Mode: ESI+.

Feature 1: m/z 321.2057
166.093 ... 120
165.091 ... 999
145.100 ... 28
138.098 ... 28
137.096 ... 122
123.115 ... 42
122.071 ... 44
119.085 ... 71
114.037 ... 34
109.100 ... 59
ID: [M+H]+ of C19H28O4; best candidate, uncertain: 5'-Carboxy-alpha-chromanol, Cc1c(C)c2c(c(C)c1O)CCC(C)(CCCC(C)C(=O)O)O2. A better scan would help confirm this. RT = 2.4 min.
Ranked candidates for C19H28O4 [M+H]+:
5'-Carboxy-alpha-chromanol, Cc1c(C)c2c(c(C)c1O)CCC(C)(CCCC(C)C(=O)O)O2 (0.62)
Cc1c(C)c2c(c(C)c1O)CCC(C)(CCC(=O)OC(C)C)O2 (0.06)
other (0.32)
Peak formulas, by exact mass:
165.091 = C10H13O2+
137.096 = C9H13O+
119.085 = C9H11+

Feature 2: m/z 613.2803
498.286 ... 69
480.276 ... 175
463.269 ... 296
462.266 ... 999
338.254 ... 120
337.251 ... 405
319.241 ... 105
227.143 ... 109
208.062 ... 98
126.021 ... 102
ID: [M+NH4]+ of C26H45NO10S2; a weak lead is 3-Sulfocholyltaurine, CC(CCC(=O)NCCS(=O)(=O)O)C1CCC2C3C(O)CC4CC(OS(=O)(=O)O)CCC4(C)C3CC(O)C12C or something close to it. Likely class: Steroids and steroid derivatives. RT = 2.1 min.
Ranked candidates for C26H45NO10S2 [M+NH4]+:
3-Sulfocholyltaurine, CC(CCC(=O)NCCS(=O)(=O)O)C1CCC2C3C(O)CC4CC(OS(=O)(=O)O)CCC4(C)C3CC(O)C12C (0.28)
CC(CCC(=O)NCCS(=O)(=O)O)C1CCC2C3C(OS(=O)(=O)O)CC4CC(O)CCC4(C)C3CC(O)C12C (0.14)
CC(CCC(=O)NCCS(=O)(=O)O)C1CCC2C3C(O)CC4CC(O)CCC4(C)C3CC(OS(=O)(=O)O)C12C (in silico) (0.03)
other (0.55)
Peak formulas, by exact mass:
480.276 = C22H42NO10+
462.266 = C22H40NO9+
227.143 = C16H19O+
208.062 = C7H14NO4S+
126.021 = C2H8NO3S+

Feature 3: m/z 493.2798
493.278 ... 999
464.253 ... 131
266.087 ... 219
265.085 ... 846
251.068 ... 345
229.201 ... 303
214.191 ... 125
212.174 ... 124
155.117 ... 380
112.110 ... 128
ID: [M+H]+ of C28H36N4O4; a weak lead is O=C1C2c3cc(ccc3OC2c2ccc(O)cc2)C2CC(O)=NCCCN1CCCCNCCCN2 or something close to it. RT = 1.9 min.
Ranked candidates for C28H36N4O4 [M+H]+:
O=C1C2c3cc(ccc3OC2c2ccc(O)cc2)C2CC(O)=NCCCN1CCCCNCCCN2 (0.35)
O=C1CC2NCCCNCCCCN(CCCN1)C(=O)C=Cc1ccc(O)c(c1)Oc1ccc2cc1 (0.12)
O=C1CC2NCCCNCCCCN(CCCN1)C(=O)C1c3c(cccc32)OC1c1ccc(O)cc1 (0.11)
O=C1CC2NCCCCNCCCN(CCCN1)C(=O)C1c3cc2ccc3OC1c1ccc(O)cc1 (0.06)
other (0.36)
Peak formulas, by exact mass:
493.278 = precursor
464.253 = C27H34N3O4+ loss of CH3N
265.085 = C17H13O3+
251.068 = C16H11O3+
229.201 = C11H25N4O+
214.191 = C11H24N3O+
212.174 = C11H22N3O+
155.117 = C8H15N2O+

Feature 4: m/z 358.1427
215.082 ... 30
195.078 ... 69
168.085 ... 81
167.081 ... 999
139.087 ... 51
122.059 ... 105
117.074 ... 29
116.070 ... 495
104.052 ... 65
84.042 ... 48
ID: Likely formula C15H23N3O5S ([M+H]+, ion C15H24N3O5S+). RT = 1.9 min.
Ranked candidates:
CSCCC(NC(=O)C1CCC(=O)N1)C(=O)N1CCCC1C(=O)O as [M+H]+ (in silico) (0.20)
Glu-Met-Pro, CSCCC(NC(=O)C(N)CCC(=O)O)C(=O)N1CCCC1C(=O)O as [M+H-H2O]+ (0.04)
other (0.76)
Peak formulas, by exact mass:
167.081 = C8H11N2O2+
139.087 = C7H11N2O+
122.059 = C7H8NO+
116.070 = C5H10NO2+
104.052 = C4H10NS+

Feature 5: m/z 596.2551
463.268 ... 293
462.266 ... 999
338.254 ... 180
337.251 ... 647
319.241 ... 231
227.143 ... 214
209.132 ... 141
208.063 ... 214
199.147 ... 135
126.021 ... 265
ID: [M+H]+ of C26H45NO10S2; a weak lead is 3-Sulfocholyltaurine, CC(CCC(=O)NCCS(=O)(=O)O)C1CCC2C3C(O)CC4CC(OS(=O)(=O)O)CCC4(C)C3CC(O)C12C or something close to it. Likely class: Steroids and steroid derivatives. RT = 2.1 min.
Ranked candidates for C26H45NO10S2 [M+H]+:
3-Sulfocholyltaurine, CC(CCC(=O)NCCS(=O)(=O)O)C1CCC2C3C(O)CC4CC(OS(=O)(=O)O)CCC4(C)C3CC(O)C12C (0.40)
CC(CCC(=O)NCCS(=O)(=O)O)C1CCC2C3C(OS(=O)(=O)O)CC4CC(O)CCC4(C)C3CC(O)C12C (0.13)
CC(CCC(=O)NCCS(=O)(=O)O)C1CCC2C3C(OS(=O)(=O)O)C(O)C4CC(O)CCC4(C)C3CCC12C (0.06)
other (0.41)
Peak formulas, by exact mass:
462.266 = C22H40NO9+
337.251 = C24H33O+
319.241 = C24H31+
227.143 = C16H19O+
209.132 = C16H17+
208.063 = C7H14NO4S+
199.147 = C15H19+
126.021 = C2H8NO3S+

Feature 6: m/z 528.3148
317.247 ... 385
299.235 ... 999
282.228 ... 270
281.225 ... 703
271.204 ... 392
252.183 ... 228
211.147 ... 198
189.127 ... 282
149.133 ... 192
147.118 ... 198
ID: Tentative composition C27H46NO9+. RT = 2.4 min.
Ranked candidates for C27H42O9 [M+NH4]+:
17alpha-hydroxypregnanolone glucuronide, CC(=O)C1(O)CCC2C3CCC4CC(OC5OC(C(=O)O)C(O)C(O)C5O)CCC4(C)C3CCC21C (0.14)
other (0.86)
Peak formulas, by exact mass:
317.247 = C21H33O2+
299.235 = C21H31O+
281.225 = C21H29+
271.204 = C19H27O+
211.147 = C16H19+
189.127 = C13H17O+
149.133 = C11H17+

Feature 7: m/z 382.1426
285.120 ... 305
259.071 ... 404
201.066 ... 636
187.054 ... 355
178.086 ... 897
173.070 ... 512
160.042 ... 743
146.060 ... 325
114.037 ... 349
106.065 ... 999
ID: Likely formula C17H23N3O5S ([M+H]+, ion C17H24N3O5S+). Likely class: Carboxylic acids and derivatives. A better scan would help confirm this. RT = 2.0 min.
Peak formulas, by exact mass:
259.071 = C13H11N2O4+
201.066 = C11H9N2O2+
178.086 = C10H12NO2+
173.070 = C10H9N2O+
160.042 = C6H10NO2S+
146.060 = C9H8NO+
114.037 = C5H8NS+
106.065 = C7H8N+

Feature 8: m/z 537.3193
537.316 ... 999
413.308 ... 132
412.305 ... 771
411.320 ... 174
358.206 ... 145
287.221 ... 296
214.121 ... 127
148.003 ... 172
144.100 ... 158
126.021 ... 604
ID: Likely formula C25H48N2O8S ([M+H]+, ion C25H49N2O8S+). Likely class: Fatty Acyls. RT = 2.3 min.
Ranked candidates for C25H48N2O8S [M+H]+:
C[N+](C)(C)CC(CC(=O)[O-])OC(=O)CCCCCCCCCCCCCCC(=O)NCCS(=O)(=O)O (in silico) (0.22)
other (0.78)
Peak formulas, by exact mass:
537.316 = precursor
412.305 = C23H42NO5+
411.320 = C23H43N2O4+
358.206 = C17H30N2O6+•
287.221 = C16H31O4+
214.121 = C14H16NO+
144.100 = C7H14NO2+

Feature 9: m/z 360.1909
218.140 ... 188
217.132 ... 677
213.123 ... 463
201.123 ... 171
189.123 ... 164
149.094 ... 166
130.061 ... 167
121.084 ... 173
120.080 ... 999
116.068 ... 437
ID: Tentative composition C19H26N3O4+. RT = 1.9 min.
Ranked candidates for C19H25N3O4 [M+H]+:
Phe-Pro-Pro, NC(Cc1ccccc1)C(=O)N1CCCC1C(=O)N1CCCC1C(=O)O (0.40)
Pro-Phe-Pro, O=C(NC(Cc1ccccc1)C(=O)N1CCCC1C(=O)O)C1CCCN1 (0.10)
other (0.50)
Peak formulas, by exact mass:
218.140 = C13H18N2O+•
217.132 = C13H17N2O+
213.123 = C10H17N2O3+
201.123 = C9H17N2O3+
189.123 = C8H17N2O3+
149.094 = C8H11N3+•
130.061 = C4H8N3O2+
120.080 = C8H10N+

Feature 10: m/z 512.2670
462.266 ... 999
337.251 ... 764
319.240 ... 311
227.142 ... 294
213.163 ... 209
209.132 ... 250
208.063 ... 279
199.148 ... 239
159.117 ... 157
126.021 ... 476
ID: Tentative composition C26H42NO7S+. RT = 2.2 min.
Peak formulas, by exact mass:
337.251 = C24H33O+
319.240 = C24H31+
227.142 = C16H19O+
213.163 = C16H21+
209.132 = C16H17+
208.063 = C7H14NO4S+
199.148 = C15H19+
159.117 = C12H15+
126.021 = C2H8NO3S+

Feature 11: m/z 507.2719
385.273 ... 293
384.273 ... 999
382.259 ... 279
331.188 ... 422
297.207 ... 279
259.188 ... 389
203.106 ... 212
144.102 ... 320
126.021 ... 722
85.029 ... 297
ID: Likely formula C23H42N2O8S ([M+H]+, ion C23H43N2O8S+). A better scan would help confirm this. RT = 2.2 min.
Peak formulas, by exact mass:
385.273 = C22H41O3S+
384.273 = C21H38NO5+
331.188 = C20H27O4+
297.207 = C20H27NO+•
259.188 = C14H27O4+
203.106 = C13H15O2+
144.102 = C7H14NO2+
126.021 = C2H8NO3S+

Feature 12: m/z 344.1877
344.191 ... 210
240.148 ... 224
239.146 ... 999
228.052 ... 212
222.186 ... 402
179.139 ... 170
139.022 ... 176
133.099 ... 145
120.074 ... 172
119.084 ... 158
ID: Tentative composition C17H30NO4S+. A better scan would help confirm this. RT = 2.6 min

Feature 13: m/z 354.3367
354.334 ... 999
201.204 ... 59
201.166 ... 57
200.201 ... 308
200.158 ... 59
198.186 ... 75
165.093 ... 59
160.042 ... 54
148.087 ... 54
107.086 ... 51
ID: Tentative composition C22H44NO2+. RT = 2.5 min

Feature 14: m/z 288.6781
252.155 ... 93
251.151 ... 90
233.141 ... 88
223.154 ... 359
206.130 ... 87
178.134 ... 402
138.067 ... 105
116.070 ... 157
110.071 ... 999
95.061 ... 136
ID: No formula scored well. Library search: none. RT = 2.1 min

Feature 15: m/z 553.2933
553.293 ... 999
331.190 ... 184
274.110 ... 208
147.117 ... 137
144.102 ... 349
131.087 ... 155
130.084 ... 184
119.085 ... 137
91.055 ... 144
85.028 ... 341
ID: Low-mass fragments fit 147.117 C11H15+, 144.102 C7H14NO2+, 119.085 C9H11+, 85.028 C4H5O2+. No formula scored well. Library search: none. RT = 2.5 min

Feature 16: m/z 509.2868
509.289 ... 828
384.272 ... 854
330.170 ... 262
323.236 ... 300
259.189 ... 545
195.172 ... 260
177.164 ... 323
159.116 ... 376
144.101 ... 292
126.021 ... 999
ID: Likely formula C23H44N2O8S ([M+H]+, ion C23H45N2O8S+). RT = 2.2 min.
Ranked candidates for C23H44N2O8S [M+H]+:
C[N+](C)(C)CC(CC(=O)[O-])OC(=O)CCCCCCCCCCCCC(=O)NCCS(=O)(=O)O (in silico) (0.22)
other (0.78)
Peak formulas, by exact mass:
509.289 = precursor
384.272 = C21H38NO5+
330.170 = C16H28NO4S+
323.236 = C15H35N2O3S+
259.189 = C14H27O4+
195.172 = C13H23O+
159.116 = C12H15+
144.101 = C7H14NO2+
126.021 = C2H8NO3S+

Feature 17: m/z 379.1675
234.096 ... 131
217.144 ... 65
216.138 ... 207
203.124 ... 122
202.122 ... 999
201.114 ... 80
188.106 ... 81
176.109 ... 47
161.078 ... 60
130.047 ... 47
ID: Likely formula C19H26N2O4S ([M+H]+, ion C19H27N2O4S+). A better scan would help confirm this. RT = 2.3 min.
Peak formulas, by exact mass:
216.138 = C14H18NO+
202.122 = C13H16NO+
188.106 = C12H14NO+
176.109 = C8H18NOS+

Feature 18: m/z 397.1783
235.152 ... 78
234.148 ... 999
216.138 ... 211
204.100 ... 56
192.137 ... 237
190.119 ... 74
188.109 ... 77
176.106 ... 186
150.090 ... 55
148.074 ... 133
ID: Tentative composition C19H29N2O5S+. RT = 2.1 min.
Peak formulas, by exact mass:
234.148 = C14H20NO2+
216.138 = C14H18NO+
204.100 = C12H14NO2+
192.137 = C12H18NO+
188.109 = C9H18NOS+
176.106 = C11H14NO+
150.090 = C9H12NO+

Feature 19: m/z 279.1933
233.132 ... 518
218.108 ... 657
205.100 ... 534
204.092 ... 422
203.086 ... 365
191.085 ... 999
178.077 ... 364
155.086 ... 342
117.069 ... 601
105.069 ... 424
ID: Low-mass fragments fit 117.069 C9H9+, 105.069 C8H9+. No formula scored well. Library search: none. RT = 2.5 min

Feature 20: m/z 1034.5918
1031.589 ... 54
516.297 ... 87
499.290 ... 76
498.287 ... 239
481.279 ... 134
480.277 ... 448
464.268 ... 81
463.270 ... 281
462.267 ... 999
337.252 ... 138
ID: Likely formula C23H44N2O8S ([2M+NH4]+, ion C46H92N5O16S2+). Another ion of the same compound would help confirm this. RT = 2.3 min

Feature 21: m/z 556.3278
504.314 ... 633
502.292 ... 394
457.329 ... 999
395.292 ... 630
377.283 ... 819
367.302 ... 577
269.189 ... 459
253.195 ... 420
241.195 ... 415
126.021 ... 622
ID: Likely formula C29H49NO7S ([M+H]+, ion C29H50NO7S+). RT = 2.4 min.
Ranked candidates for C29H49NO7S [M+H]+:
CC(=CCCC(C)C1CCC2C3C(O)C(O)C4CC(O)CCC4(C)C3CCC12C)C(=O)NCCS(=O)(=O)O (in silico) (0.07)
CC(CCCC(C)C1CCC2C3C(O)CC4CC(O)CCC4(C)C3CC(=O)C12C)C(=O)NCCS(=O)(=O)O (in silico) (0.03)
other (0.90)
Peak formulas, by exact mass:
502.292 = C26H46O7S+•
457.329 = C29H45O4+ loss of H5NO3S
395.292 = C27H39O2+
377.283 = C27H37O+
367.302 = C23H43OS+
269.189 = C19H25O+
253.195 = C19H25+
241.195 = C18H25+
126.021 = C2H8NO3S+

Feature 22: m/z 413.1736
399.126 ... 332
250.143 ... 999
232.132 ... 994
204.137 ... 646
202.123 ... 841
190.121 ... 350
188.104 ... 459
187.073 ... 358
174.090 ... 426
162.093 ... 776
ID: Tentative composition C19H29N2O6S+. A better scan would help confirm this. RT = 2.0 min.
Peak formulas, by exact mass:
250.143 = C14H20NO3+
232.132 = C14H18NO2+
204.137 = C13H18NO+
202.123 = C13H16NO+
190.121 = C12H16NO+
174.090 = C11H12NO+

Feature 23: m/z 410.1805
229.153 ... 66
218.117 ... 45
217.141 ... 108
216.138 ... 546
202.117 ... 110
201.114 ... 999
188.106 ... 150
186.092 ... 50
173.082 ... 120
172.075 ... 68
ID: Tentative composition C20H28NO8+. A better scan would help confirm this. RT = 2.0 min.
Peak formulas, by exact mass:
218.117 = C13H16NO2+
216.138 = C14H18NO+
201.114 = C13H15NO+•
188.106 = C12H14NO+
173.082 = C11H11NO+•
172.075 = C11H10NO+

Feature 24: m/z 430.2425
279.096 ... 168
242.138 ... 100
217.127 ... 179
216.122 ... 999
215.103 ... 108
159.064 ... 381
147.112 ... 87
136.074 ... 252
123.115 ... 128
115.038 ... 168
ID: [M+H]+ of C21H35NO8, probably COC(=O)CCC(=O)OCCN1C(C)(C)CC(OC(=O)CCC(=O)OC)CC1(C)C. RT = 2.1 min.
Ranked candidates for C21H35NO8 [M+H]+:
COC(=O)CCC(=O)OCCN1C(C)(C)CC(OC(=O)CCC(=O)OC)CC1(C)C (0.74)
other (0.26)
Peak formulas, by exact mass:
242.138 = C12H20NO4+
216.122 = C10H18NO4+
159.064 = C7H11O4+ from *CCOC(=O)CCC(=O)OC
136.074 = C8H10NO+
115.038 = C5H7O3+ from *C(=O)CCC(=O)OC

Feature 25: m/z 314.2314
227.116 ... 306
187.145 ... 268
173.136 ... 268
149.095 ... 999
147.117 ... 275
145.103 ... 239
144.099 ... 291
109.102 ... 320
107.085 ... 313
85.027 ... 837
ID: Tentative composition C17H32NO4+. RT = 2.4 min

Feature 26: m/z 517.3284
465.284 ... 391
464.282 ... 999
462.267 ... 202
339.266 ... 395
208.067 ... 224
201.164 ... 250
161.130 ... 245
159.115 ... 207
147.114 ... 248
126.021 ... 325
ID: Likely formula C26H45NO6S ([M+NH4]+, ion C26H49N2O6S+). Likely class: Steroids and steroid derivatives. RT = 2.5 min.
Ranked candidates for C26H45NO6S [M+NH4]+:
Taurodeoxycholic acid, CC(CCC(=O)NCCS(=O)(=O)O)C1CCC2C3CCC4CC(O)CCC4(C)C3CC(O)C12C (0.28)
CC(CCC(=O)NCCS(=O)(=O)O)C1CCC2C1C(C)CC1C2C(O)CC2CC(O)CCC21C (0.12)
CC(CCC(=O)NCCS(=O)(=O)O)C1CCC2C3C(O)CC4C(O)CCCC4(C)C3CCC12C (0.09)
other (0.51)
Peak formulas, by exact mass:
464.282 = C26H42NO4S+ loss of 2 H2O + NH3
339.266 = C24H35O+
208.067 = C10H12N2OS+•
201.164 = C15H21+

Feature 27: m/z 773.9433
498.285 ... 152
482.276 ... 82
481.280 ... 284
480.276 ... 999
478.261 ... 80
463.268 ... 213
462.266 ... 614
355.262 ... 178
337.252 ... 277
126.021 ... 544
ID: No formula scored well. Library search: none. RT = 2.2 min

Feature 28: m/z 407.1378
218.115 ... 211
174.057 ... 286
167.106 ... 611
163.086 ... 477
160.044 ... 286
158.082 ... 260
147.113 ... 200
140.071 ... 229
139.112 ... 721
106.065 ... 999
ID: Likely formula C18H22N4O5S ([M+H]+, ion C18H23N4O5S+). RT = 1.9 min.
Ranked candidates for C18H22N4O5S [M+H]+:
CNC(=O)NC(C(=O)NC1C(=O)N2C1SC(C)(C)C2C(=O)O)c1ccccc1 (0.12)
CC1(C)SC2CC(=O)N2C1(NC(=O)C(NC(=O)CN)c1ccccc1)C(=O)O (0.06)
CC1(C)SC2C(NC(=O)Cc3ccc(N)cc3)C(=O)N2C1C(=O)NCC(=O)O (in silico) (0.05)
CC1(C)SC2C(NC(=O)C(NC(=O)CN)c3ccccc3)C(=O)N2C1C(=O)O (0.04)
other (0.73)
Peak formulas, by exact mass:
174.057 = C7H12NO2S+
167.106 = C10H15O2+
163.086 = C9H11N2O+
140.071 = C7H10NO2+
139.112 = C9H15O+
106.065 = C7H8N+

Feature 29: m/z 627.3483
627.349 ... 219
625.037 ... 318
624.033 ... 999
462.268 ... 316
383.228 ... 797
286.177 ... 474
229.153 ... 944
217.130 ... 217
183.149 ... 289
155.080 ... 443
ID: Tentative composition C32H47N6O7+. RT = 2.1 min.
Peak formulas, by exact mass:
627.349 = precursor
462.268 = C23H36N5O5+
383.228 = C18H31N4O5+
229.153 = C11H21N2O3+
183.149 = C10H19N2O+
155.080 = C7H11N2O2+

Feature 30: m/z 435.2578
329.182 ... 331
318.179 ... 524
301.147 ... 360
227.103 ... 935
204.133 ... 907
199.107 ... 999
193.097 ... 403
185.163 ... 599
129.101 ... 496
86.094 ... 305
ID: Tentative composition C22H35N4O5+. A better scan would help confirm this. RT = 1.9 min.
Peak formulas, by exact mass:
329.182 = C14H25N4O5+
318.179 = C17H24N3O3+
301.147 = C21H19NO+•
227.103 = C10H15N2O4+
204.133 = C8H18N3O3+
199.107 = C9H15N2O3+
193.097 = C10H13N2O2+
185.163 = C10H21N2O+
129.101 = C6H13N2O+

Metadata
Sample origin: Mus musculus
Instrument: impact
Genotype: ApoE knockout
Material: feces
Study: ApoE-Knockout Mice Hypoxia Antibiotics
